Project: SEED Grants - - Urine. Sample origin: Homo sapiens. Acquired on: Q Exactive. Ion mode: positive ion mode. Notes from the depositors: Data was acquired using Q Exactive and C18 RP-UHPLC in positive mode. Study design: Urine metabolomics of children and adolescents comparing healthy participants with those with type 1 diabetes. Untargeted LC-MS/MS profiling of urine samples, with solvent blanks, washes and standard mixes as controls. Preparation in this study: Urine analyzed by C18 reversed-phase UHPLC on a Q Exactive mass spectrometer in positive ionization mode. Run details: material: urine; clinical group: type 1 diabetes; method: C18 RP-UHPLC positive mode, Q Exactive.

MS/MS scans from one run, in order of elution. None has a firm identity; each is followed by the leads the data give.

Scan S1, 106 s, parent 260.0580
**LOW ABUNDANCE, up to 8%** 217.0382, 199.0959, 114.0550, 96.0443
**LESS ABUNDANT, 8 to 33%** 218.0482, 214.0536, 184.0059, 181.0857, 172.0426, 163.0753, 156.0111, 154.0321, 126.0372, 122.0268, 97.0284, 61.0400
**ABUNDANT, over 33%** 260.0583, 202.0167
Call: Ion C10H14NO5S+, likely [M+H]+ of C10H13NO5S; structure open. Estimated probability 0.82.
Assigned peaks: m/z 96.0443 C5H6NO+ | m/z 97.0284 C5H5O2+ | m/z 114.0550 C5H8NO2+ | m/z 122.0268 C3H8NO2S+ | m/z 126.0372 C6H8NS+ | m/z 154.0321 C7H8NOS+ | m/z 156.0111 C6H6NO2S+ | m/z 163.0753 C10H11O2+ | m/z 172.0426 C7H10NO2S+ | m/z 181.0857 C10H13O3+ | m/z 184.0059 C7H6NO3S+ | m/z 202.0167 C7H8NO4S+ | m/z 214.0536 C9H12NO3S+ | m/z 218.0482 C8H12NO4S+ | m/z 260.0583 C10H14NO5S+ (precursor)

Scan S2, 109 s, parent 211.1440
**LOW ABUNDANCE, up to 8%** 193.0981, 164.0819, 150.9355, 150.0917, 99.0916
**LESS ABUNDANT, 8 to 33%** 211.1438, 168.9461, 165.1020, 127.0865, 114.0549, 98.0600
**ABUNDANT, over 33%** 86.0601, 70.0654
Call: Ion C11H19N2O2+, likely [M+H]+ of C11H18N2O2; structure open. Estimated probability 0.85.
Chance of each structure for C11H18N2O2 [M+H]+: Cyclo(proline-leucine), CC(C)CC1NC(=O)C2CCCN2C1=O 0.46 | not listed 0.54
Assigned peaks: m/z 70.0654 C4H8N+ | m/z 86.0601 C4H8NO+ | m/z 98.0600 C5H8NO+ | m/z 99.0916 C5H11N2+ | m/z 114.0549 C5H8NO2+ | m/z 127.0865 C6H11N2O+ | m/z 150.0917 C9H12NO+ | m/z 165.1020 C9H13N2O+ | m/z 211.1438 C11H19N2O2+ (precursor)

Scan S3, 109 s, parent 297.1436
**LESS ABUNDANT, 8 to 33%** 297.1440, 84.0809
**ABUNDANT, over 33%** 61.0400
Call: By mass alone: 84.0809 C5H10N+. Formula candidates: C14H21N2O5+ (score 0.69, explains 73%). Top candidate: [M+H]+ of C14H20N2O5.

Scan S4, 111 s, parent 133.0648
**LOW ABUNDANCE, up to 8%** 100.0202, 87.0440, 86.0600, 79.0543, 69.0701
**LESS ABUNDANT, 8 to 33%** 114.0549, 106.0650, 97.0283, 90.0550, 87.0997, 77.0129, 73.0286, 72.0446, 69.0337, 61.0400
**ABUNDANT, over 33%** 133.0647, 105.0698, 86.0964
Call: Mass differences fit CO to 105.0698. By mass alone: 105.0698 C8H9+, 86.0964 C5H12N+, 79.0543 C6H7+, 69.0701 C5H9+. Commonly read as 86.0964 (leucine or isoleucine immonium), though other structures fit.

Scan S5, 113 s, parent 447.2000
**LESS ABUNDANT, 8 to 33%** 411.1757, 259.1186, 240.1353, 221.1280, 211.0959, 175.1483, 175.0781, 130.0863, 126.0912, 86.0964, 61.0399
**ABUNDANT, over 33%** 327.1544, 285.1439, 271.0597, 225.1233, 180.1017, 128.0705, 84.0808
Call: By mass alone: 130.0863 C6H12NO2+, 128.0705 C6H10NO2+, 126.0912 C7H12NO+, 86.0964 C5H12N+, 84.0808 C5H10N+. Commonly read as 86.0964 (leucine or isoleucine immonium), 84.0808 (lysine or pipecolate immonium), though other structures fit.

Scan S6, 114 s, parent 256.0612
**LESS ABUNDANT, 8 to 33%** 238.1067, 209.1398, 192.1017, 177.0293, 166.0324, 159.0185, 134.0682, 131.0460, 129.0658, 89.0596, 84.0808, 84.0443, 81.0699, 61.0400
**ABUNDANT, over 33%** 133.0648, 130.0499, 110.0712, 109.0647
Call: The ion is C9H15NNaO4S+. This ion alone may not settle the call.

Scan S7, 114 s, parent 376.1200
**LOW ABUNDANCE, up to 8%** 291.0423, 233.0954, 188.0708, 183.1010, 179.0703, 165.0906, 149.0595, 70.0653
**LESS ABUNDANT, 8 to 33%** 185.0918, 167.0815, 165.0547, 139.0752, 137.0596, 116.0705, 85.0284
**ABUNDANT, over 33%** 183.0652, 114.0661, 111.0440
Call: By mass alone: 167.0815 C8H11N2O2+, 116.0705 C5H10NO2+, 114.0661 C4H8N3O+, 111.0440 C6H7O2+, 85.0284 C4H5O2+.

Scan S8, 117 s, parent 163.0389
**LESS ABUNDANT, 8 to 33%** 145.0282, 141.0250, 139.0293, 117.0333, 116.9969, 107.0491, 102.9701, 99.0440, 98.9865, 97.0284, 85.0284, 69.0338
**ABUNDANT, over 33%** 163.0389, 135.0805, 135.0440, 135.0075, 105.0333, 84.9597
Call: Tentative composition C9H7O3+.

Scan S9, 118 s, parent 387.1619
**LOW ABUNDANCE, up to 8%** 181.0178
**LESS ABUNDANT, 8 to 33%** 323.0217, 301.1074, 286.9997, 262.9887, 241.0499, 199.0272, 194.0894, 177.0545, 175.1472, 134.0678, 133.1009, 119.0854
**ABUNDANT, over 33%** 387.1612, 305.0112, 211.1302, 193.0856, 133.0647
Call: Tentative composition C16H28NaO9+. This ion alone may not settle the call. Estimated probability 0.83.
Assigned peaks: m/z 119.0854 C9H11+ | m/z 133.0647 C9H9O+ | m/z 133.1009 C10H13+ | m/z 175.1472 C13H19+ | m/z 177.0545 C10H9O3+ | m/z 193.0856 C11H13O3+ | m/z 211.1302 C10H20NaO3+ | m/z 387.1612 C16H28NaO9+ (precursor)

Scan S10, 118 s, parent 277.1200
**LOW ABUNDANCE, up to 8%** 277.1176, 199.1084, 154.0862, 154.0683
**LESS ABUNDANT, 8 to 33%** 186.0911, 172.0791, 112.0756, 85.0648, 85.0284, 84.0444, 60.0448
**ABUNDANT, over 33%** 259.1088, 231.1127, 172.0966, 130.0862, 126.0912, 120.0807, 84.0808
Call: Mass differences fit H2O to 259.1088. By mass alone: 172.0966 C8H14NO3+, 154.0862 C8H12NO2+, 130.0862 C6H12NO2+, 126.0912 C7H12NO+, 120.0807 C8H10N+, 112.0756 C6H10NO+, 85.0648 C5H9O+, 85.0284 C4H5O2+, 84.0808 C5H10N+, 84.0444 C4H6NO+, 60.0448 C2H6NO+. Commonly read as 120.0807 (phenylalanine immonium), 84.0808 (lysine or pipecolate immonium), 84.0444 (glutamate or glutamine fragment), though other structures fit.

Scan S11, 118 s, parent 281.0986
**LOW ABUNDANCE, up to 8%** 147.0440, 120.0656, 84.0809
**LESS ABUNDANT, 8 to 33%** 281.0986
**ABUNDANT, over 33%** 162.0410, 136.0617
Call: [M+H]+ of C10H12N6O4; best candidate, uncertain: 3-hydroxy-2-(7H-purin-6-ylcarbamoylamino)butanoic acid, CC(O)C(NC(=O)Nc1ncnc2nc[nH]c12)C(=O)O. Estimated probability 0.66.
Chance of each structure for C10H12N6O4 [M+H]+: 3-hydroxy-2-(7H-purin-6-ylcarbamoylamino)butanoic acid, CC(O)C(NC(=O)Nc1ncnc2nc[nH]c12)C(=O)O 0.66 | not listed 0.34
Assigned peaks: m/z 84.0809 C5H10N+ | m/z 120.0656 C4H10NO3+ | m/z 136.0617 C5H6N5+ | m/z 162.0410 C6H4N5O+ | m/z 281.0986 C10H13N6O4+ (precursor)

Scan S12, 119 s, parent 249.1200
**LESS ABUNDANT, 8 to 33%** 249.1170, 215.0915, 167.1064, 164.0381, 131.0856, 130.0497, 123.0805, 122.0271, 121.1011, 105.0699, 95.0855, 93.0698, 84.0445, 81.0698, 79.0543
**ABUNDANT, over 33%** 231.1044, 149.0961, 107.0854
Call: By mass alone: 149.0961 C10H13O+, 130.0497 C5H8NO3+, 123.0805 C8H11O+, 121.1011 C9H13+, 107.0854 C8H11+, 105.0699 C8H9+, 95.0855 C7H11+, 93.0698 C7H9+, 84.0445 C4H6NO+, 81.0698 C6H9+, 79.0543 C6H7+.

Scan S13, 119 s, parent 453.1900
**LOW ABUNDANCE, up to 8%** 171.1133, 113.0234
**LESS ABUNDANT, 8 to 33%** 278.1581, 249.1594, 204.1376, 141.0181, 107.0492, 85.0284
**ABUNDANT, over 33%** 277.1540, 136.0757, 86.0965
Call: By mass alone: 136.0757 C8H10NO+, 113.0234 C5H5O3+, 107.0492 C7H7O+, 86.0965 C5H12N+, 85.0284 C4H5O2+. Commonly read as 136.0757 (tyrosine immonium), 86.0965 (leucine or isoleucine immonium), though other structures fit. Formula candidates: C18H33N2O9S+ (score 0.47, explains 100%).

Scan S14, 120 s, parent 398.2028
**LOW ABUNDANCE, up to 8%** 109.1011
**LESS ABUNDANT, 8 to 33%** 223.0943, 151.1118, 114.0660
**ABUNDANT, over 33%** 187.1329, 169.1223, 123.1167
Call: By mass alone: 169.1223 C10H17O2+, 151.1118 C10H15O+, 123.1167 C9H15+, 114.0660 C4H8N3O+, 109.1011 C8H13+. Formula candidates: C17H28N5O6+ (score 0.31, explains 87%).

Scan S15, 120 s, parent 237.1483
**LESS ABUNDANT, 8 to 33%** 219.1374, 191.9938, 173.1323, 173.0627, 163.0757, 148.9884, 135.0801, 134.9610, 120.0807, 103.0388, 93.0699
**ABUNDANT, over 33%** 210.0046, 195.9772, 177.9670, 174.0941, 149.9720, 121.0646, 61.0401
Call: Mass differences fit H2O to 219.1374, CH2O2 + H2O to 173.1323. By mass alone: 173.1323 C13H17+, 121.0646 C8H9O+, 103.0388 C4H7O3+, 93.0699 C7H9+.

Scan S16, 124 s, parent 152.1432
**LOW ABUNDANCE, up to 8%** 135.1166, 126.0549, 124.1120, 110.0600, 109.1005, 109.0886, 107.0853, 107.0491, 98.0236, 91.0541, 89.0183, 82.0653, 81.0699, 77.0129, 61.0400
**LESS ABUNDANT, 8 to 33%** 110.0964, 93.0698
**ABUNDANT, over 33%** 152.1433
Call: Ion C10H18N+, likely [M+H]+ of C10H17N; structure open. Estimated probability 0.80.
Assigned peaks: m/z 81.0699 C6H9+ | m/z 82.0653 C5H8N+ | m/z 93.0698 C7H9+ | m/z 107.0853 C8H11+ | m/z 109.1005 C8H13+ | m/z 110.0964 C7H12N+ | m/z 124.1120 C8H14N+ | m/z 135.1166 C10H15+ | m/z 152.1433 C10H18N+ (precursor)

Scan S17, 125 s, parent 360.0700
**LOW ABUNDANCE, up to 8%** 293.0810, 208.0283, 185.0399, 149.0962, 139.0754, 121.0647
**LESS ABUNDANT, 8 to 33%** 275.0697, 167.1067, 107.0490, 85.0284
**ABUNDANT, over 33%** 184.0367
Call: By mass alone: 149.0962 C10H13O+, 121.0647 C8H9O+, 107.0490 C7H7O+, 85.0284 C4H5O2+.

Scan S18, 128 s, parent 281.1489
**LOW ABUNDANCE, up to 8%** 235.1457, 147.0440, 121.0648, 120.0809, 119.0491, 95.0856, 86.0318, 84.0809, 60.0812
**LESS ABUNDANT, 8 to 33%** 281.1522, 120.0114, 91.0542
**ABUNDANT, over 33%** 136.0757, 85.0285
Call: Likely Tyrosyl-Valine, CC(C)C(NC(=O)C(N)Cc1ccc(O)cc1)C(=O)O or a close isomer (C14H20N2O4, [M+H]+). Class: Carboxylic acids and derivatives. Estimated probability 0.77.
Chance of each structure for C14H20N2O4 [M+H]+: Tyrosyl-Valine, CC(C)C(NC(=O)C(N)Cc1ccc(O)cc1)C(=O)O 0.15 | not listed 0.85
Assigned peaks: m/z 60.0812 C3H10N+ | m/z 84.0809 C5H10N+ | m/z 85.0285 C4H5O2+ | m/z 91.0542 C7H7+ | m/z 95.0856 C7H11+ | m/z 119.0491 C8H7O+ | m/z 120.0809 C8H10N+ | m/z 121.0648 C8H9O+ | m/z 136.0757 C8H10NO+ | m/z 147.0440 C9H7O2+ | m/z 281.1522 C14H21N2O4+ (precursor)

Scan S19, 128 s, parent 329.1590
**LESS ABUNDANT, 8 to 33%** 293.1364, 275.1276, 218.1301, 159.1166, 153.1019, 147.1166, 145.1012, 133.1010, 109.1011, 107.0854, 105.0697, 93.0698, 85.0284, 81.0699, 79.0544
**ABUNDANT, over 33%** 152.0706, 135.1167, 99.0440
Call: Ion C16H25O7+, likely [M+H]+ of C16H24O7; structure open. Estimated probability 0.85.
Assigned peaks: m/z 79.0544 C6H7+ | m/z 81.0699 C6H9+ | m/z 85.0284 C4H5O2+ | m/z 93.0698 C7H9+ | m/z 99.0440 C5H7O2+ | m/z 105.0697 C8H9+ | m/z 107.0854 C8H11+ | m/z 109.1011 C8H13+ | m/z 133.1010 C10H13+ | m/z 135.1167 C10H15+ | m/z 145.1012 C11H13+ | m/z 147.1166 C11H15+ | m/z 159.1166 C12H15+ | m/z 218.1301 C14H18O2+• | m/z 275.1276 C16H19O4+

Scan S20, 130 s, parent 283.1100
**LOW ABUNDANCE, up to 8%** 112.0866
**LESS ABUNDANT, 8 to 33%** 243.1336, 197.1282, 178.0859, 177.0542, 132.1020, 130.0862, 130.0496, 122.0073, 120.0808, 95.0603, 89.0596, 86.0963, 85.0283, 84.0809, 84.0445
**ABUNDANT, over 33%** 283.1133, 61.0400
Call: By mass alone: 132.1020 C6H14NO2+, 130.0862 C6H12NO2+, 130.0496 C5H8NO3+, 120.0808 C8H10N+, 95.0603 C5H7N2+, 89.0596 C4H9O2+, 86.0963 C5H12N+, 85.0283 C4H5O2+, 84.0809 C5H10N+, 84.0445 C4H6NO+. Commonly read as 120.0808 (phenylalanine immonium), 84.0809 (lysine or pipecolate immonium), though other structures fit. Formula candidates: C13H19N2O3S+ (score 0.14, explains 84%).

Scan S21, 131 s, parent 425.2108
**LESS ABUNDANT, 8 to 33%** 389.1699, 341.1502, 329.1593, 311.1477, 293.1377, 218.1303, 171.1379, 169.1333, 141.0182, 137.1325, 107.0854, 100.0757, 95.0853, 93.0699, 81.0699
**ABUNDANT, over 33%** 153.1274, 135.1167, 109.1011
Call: By mass alone: 171.1379 C10H19O2+, 169.1333 C9H17N2O+, 153.1274 C10H17O+, 141.0182 C6H5O4+, 137.1325 C10H17+, 135.1167 C10H15+, 109.1011 C8H13+, 107.0854 C8H11+, 100.0757 C5H10NO+, 95.0853 C7H11+, 93.0699 C7H9+, 81.0699 C6H9+. Formula candidates: C17H33N2O10+ (score 0.09, explains 93%).

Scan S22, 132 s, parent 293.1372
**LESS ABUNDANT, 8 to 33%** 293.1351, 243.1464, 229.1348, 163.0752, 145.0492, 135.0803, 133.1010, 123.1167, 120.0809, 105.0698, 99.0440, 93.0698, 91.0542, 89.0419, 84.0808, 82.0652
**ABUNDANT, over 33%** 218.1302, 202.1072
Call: By mass alone: 135.0803 C9H11O+, 133.1010 C10H13+, 123.1167 C9H15+, 120.0809 C8H10N+, 105.0698 C8H9+, 99.0440 C5H7O2+, 93.0698 C7H9+, 91.0542 C7H7+, 84.0808 C5H10N+, 82.0652 C5H8N+. Commonly read as 91.0542 (benzyl or tropylium), though other structures fit.

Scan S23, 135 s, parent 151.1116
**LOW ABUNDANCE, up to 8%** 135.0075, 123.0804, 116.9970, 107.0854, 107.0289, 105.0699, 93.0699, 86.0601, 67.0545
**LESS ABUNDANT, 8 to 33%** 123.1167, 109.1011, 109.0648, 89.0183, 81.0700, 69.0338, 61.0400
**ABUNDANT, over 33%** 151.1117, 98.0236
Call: The ion is C10H15O+. Possibly formed in the source. Estimated probability 1.00.
Assigned peaks: m/z 67.0545 C5H7+ | m/z 69.0338 C4H5O+ | m/z 81.0700 C6H9+ | m/z 93.0699 C7H9+ | m/z 105.0699 C8H9+ | m/z 107.0854 C8H11+ | m/z 109.0648 C7H9O+ | m/z 109.1011 C8H13+ | m/z 123.0804 C8H11O+ | m/z 123.1167 C9H15+ | m/z 151.1117 C10H15O+ (precursor)

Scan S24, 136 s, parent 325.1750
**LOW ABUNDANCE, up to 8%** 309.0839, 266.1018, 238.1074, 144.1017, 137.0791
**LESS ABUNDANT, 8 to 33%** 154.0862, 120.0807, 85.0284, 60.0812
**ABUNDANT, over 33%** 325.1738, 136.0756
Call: Tentative composition C16H25N2O5+. This spectrum alone may not be enough to confirm it. Estimated probability 0.63.
Assigned peaks: m/z 60.0812 C3H10N+ | m/z 85.0284 C4H5O2+ | m/z 120.0807 C8H10N+ | m/z 136.0756 C8H10NO+ | m/z 144.1017 C7H14NO2+ | m/z 154.0862 C8H12NO2+ | m/z 238.1074 C12H16NO4+ | m/z 266.1018 C13H16NO5+ | m/z 325.1738 C16H25N2O5+ (precursor)

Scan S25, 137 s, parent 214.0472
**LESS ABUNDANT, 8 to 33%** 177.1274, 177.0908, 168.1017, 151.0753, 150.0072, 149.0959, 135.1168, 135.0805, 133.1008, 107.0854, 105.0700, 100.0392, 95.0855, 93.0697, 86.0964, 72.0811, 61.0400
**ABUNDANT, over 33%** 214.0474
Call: The ion is C10H9NNaO3+. This ion alone may not settle the call.
